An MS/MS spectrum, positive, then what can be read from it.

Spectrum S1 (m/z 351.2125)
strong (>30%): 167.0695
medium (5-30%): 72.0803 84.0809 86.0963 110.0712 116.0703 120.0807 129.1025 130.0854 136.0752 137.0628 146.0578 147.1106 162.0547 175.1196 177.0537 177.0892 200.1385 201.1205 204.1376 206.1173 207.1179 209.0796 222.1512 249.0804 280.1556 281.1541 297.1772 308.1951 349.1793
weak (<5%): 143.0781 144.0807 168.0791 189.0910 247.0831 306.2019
By mass alone: 129.1025 C6H13N2O+, 120.0807 C8H10N+, 116.0703 C5H10NO2+, 86.0963 C5H12N+, 84.0809 C5H10N+, 72.0803 C4H10N+. Formula: undetermined. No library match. RT 2.8 min.

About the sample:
Sample origin: Mus musculus
Acquired on: maXis
Preparation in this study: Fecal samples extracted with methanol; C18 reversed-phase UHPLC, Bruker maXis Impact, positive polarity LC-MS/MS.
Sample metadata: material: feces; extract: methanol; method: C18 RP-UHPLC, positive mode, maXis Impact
Title: SEED Mouse Fecal
Keywords: mouse, fecal, SEED
